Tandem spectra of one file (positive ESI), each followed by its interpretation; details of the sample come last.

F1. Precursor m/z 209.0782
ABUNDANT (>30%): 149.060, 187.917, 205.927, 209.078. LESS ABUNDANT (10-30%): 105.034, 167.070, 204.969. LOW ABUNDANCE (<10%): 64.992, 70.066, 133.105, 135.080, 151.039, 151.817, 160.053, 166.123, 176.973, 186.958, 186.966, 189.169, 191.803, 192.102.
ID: The ion is C9H14NaO4+. Another ion of the same compound would help confirm this. Some main peaks are unassigned, so the spectrum may be mixed. Eluted at 53 s.

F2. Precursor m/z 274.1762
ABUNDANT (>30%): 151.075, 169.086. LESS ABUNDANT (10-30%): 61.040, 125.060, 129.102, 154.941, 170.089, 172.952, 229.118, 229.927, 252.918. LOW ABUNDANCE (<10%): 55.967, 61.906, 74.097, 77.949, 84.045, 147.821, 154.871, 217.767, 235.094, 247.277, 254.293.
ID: Ion C12H24N3O4+, likely [M+H]+ of C12H23N3O4; structure open. A better scan would help confirm this. Estimated probability 0.83. Eluted at 51 s.
Peak assignments: 74.097: C4H12N+ | 84.045: C4H6NO+ | 125.060: C7H9O2+ | 129.102: C6H13N2O+ | 151.075: C9H11O2+ | 169.086: C9H13O3+ | 229.118: C10H17N2O4+ loss of C2H7N
Ranked candidates for C12H23N3O4 [M+H]+: Gly-Val-Val, CC(C)C(NC(=O)C(NC(=O)CN)C(C)C)C(=O)O (0.37) | Val-Gly-Val, CC(C)C(N)C(=O)NCC(=O)NC(C(=O)O)C(C)C (0.04) | something else (0.59)

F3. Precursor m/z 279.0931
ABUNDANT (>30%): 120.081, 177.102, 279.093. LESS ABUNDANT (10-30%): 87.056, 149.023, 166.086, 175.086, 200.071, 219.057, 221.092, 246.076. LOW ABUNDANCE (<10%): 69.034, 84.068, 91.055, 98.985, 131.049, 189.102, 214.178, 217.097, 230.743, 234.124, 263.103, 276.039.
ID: Fragments with one fitting formula: 120.081 C8H10N+, 87.056 C3H7N2O+, 69.034 C4H5O+. Possible markers: 120.081 (phenylalanine immonium). Eluted at 54 s.

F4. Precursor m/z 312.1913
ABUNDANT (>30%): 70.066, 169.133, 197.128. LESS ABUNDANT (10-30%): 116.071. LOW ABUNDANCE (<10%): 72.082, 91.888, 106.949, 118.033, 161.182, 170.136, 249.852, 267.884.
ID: [M+H]+ of C15H25N3O4; a weak lead is Pro-Val-Pro, CC(C)C(NC(=O)C1CCCN1)C(=O)N1CCCC1C(=O)O or something close to it. Class: Carboxylic acids and derivatives. Estimated probability 0.62. Eluted at 51 s.
Peak assignments: 70.066: C4H8N+ | 72.082: C4H10N+ | 116.071: C5H10NO2+ | 169.133: C9H17N2O+
Ranked candidates for C15H25N3O4 [M+H]+: Pro-Val-Pro, CC(C)C(NC(=O)C1CCCN1)C(=O)N1CCCC1C(=O)O (0.62) | Val-pro-pro, CC(C)C(N)C(=O)N1CCCC1C(=O)N1CCCC1C(=O)O (0.06) | something else (0.32)

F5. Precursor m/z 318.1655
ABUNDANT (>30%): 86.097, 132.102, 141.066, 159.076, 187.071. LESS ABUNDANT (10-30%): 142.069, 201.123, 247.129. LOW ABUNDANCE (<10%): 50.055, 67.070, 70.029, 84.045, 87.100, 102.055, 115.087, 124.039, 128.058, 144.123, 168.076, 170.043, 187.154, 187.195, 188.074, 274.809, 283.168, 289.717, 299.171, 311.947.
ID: [M+H]+ of C13H23N3O6; a weak lead is Gly-Glu-Leu, CC(C)CC(NC(=O)C(CCC(=O)O)NC(=O)CN)C(=O)O or something close to it. Class: Carboxylic acids and derivatives. Estimated probability 0.51. Eluted at 56 s.
Peak assignments: 70.029: C3H4NO+ | 84.045: C4H6NO+ | 86.097: C5H12N+ | 102.055: C4H8NO2+ | 115.087: C5H11N2O+ | 124.039: C6H6NO2+ | 132.102: C6H14NO2+ | 141.066: C6H9N2O2+ | 159.076: C6H11N2O3+ | 168.076: C7H10N3O2+ | 187.071: C7H11N2O4+ | 201.123: C9H17N2O3+ | 247.129: C10H19N2O5+ loss of C3H5NO
Ranked candidates for C13H23N3O6 [M+H]+: Gly-Glu-Leu, CC(C)CC(NC(=O)C(CCC(=O)O)NC(=O)CN)C(=O)O (0.33) | Gly-Glu-Ile, CCC(C)C(NC(=O)C(CCC(=O)O)NC(=O)CN)C(=O)O (0.09) | something else (0.58)

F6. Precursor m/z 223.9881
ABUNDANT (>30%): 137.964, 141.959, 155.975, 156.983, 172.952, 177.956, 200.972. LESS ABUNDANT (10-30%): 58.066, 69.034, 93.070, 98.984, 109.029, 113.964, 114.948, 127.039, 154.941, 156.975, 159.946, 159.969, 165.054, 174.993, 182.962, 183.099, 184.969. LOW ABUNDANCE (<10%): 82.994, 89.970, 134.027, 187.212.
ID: Reads as inorganic or metal-containing ion. Estimated probability 0.80. Eluted at 54 s.

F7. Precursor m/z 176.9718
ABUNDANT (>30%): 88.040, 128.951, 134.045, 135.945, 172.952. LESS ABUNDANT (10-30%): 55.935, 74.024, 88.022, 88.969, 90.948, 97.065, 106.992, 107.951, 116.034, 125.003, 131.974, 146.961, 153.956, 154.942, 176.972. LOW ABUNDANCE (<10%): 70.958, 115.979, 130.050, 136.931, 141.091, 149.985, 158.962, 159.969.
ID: Reads as inorganic or metal-containing ion. Estimated probability 0.80. Eluted at 50 s.

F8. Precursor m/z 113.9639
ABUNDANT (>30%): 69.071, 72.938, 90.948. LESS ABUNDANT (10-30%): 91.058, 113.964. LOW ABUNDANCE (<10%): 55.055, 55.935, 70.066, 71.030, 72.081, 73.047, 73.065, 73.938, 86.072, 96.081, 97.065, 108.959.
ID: Likely iron adduct ion: FeC2H4NO+. Estimated probability 0.97. Eluted at 52 s.

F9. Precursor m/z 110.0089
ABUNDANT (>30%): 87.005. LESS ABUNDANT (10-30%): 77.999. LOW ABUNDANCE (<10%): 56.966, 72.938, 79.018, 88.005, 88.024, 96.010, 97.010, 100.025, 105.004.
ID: Likely magnesium adduct ion: MgC3H4NO2+. Estimated probability 0.94. Eluted at 49 s.

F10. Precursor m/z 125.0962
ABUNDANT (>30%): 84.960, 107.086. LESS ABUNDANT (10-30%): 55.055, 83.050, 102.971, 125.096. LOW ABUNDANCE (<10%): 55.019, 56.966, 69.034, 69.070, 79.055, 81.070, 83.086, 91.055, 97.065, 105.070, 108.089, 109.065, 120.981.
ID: Ion C8H13O+, likely [M+H]+ of C8H12O; structure open. Some main peaks are unassigned, so the spectrum may be mixed. Eluted at 55 s.

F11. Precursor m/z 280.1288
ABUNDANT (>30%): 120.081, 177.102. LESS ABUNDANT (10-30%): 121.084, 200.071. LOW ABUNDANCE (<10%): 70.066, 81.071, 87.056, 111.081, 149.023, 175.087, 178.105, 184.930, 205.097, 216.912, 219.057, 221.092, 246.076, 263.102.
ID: [M+H]+ of C13H17N3O4; a weak lead is asparaginyl-phenylalanine, NC(=O)CC(N)C(=O)NC(Cc1ccccc1)C(=O)O or something close to it. Class: Carboxylic acids and derivatives. Estimated probability 0.55. Eluted at 56 s.
Peak assignments: 120.081: C8H10N+ | 149.023: C8H5O3+ | 175.087: C10H11N2O+ | 177.102: C10H13N2O+ | 200.071: C12H10NO2+ loss of CH8N2O2 | 205.097: C11H13N2O2+ loss of C2H5NO2 | 221.092: C11H13N2O3+ loss of C2H5NO
Ranked candidates for C13H17N3O4 [M+H]+: asparaginyl-phenylalanine, NC(=O)CC(N)C(=O)NC(Cc1ccccc1)C(=O)O (0.55) | Gly-Phe-Gly, NCC(=O)NC(Cc1ccccc1)C(=O)NCC(=O)O (0.03) | something else (0.42)

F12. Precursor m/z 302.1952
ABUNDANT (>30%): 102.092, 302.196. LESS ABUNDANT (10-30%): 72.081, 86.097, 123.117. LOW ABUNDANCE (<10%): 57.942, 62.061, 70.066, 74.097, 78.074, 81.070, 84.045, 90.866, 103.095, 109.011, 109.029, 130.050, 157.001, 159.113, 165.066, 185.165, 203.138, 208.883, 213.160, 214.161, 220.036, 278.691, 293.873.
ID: Ion formula probably C15H28NO5+. Estimated probability 0.74. Eluted at 50 s.
Peak assignments: 62.061: C2H8NO+ | 72.081: C4H10N+ | 74.097: C4H12N+ | 81.070: C6H9+ | 86.097: C5H12N+ | 102.092: C5H12NO+ | 123.117: C9H15+ | 302.196: C15H28NO5+ (precursor)
Ranked candidates for C15H27NO5 [M+H]+: CC1(C)CC(OC(=O)CCC(=O)O)CC(C)(C)N1CCO (0.17) | CCON1C(C)(C)CC(OC(=O)CCC(=O)O)CC1(C)C (0.05) | something else (0.78)

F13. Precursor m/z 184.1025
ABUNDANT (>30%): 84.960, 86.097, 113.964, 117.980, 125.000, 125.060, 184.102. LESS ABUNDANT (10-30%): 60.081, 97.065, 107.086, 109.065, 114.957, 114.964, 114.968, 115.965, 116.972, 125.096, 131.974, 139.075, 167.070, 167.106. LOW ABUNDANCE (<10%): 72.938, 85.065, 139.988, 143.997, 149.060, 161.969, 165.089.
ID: Fragments with one fitting formula: 107.086 C8H11+. Eluted at 57 s.

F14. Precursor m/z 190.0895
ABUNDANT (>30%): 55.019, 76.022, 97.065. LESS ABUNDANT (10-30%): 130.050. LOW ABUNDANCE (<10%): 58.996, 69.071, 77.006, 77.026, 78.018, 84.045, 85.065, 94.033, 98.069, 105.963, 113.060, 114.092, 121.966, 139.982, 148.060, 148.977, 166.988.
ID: Ion C8H16NO2S+, likely [M+H]+ of C8H15NO2S; structure open. Estimated probability 0.89. Eluted at 49 s.
Peak assignments: 55.019: C3H3O+ | 69.071: C5H9+ | 76.022: C2H6NS+ | 77.006: C2H5OS+ | 84.045: C4H6NO+ | 97.065: C6H9O+ loss of C2H7NOS | 113.060: C6H9O2+ loss of C2H7NS

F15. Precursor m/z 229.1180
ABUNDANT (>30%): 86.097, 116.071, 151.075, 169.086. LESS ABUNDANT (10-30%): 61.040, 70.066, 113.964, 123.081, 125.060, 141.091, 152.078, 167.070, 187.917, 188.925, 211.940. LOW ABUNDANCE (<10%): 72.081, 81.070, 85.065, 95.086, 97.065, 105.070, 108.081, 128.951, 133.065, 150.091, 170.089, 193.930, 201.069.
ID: Ion C10H17N2O4+, likely [M+H]+ of C10H16N2O4; structure open. Estimated probability 0.82. Eluted at 54 s.
Peak assignments: 70.066: C4H8N+ | 72.081: C4H10N+ | 81.070: C6H9+ | 85.065: C5H9O+ | 86.097: C5H12N+ | 95.086: C7H11+ | 97.065: C6H9O+ | 105.070: C8H9+ | 108.081: C7H10N+ | 116.071: C5H10NO2+ | 123.081: C8H11O+ | 125.060: C7H9O2+ | 133.065: C9H9O+ loss of CH8N2O3 | 141.091: C8H13O2+ loss of C2H4N2O2 | 150.091: C9H12NO+ loss of CH5NO3 | 151.075: C9H11O2+ loss of CH6N2O2 | 167.070: C9H11O3+ loss of CH6N2O | 169.086: C9H13O3+ loss of CH4N2O

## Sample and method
Source: Homo sapiens
Acquired on: Q Exactive
Study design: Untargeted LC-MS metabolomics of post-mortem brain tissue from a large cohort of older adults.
This injection: material: brain tissue
Title: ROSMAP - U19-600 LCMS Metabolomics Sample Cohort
Keywords: brain
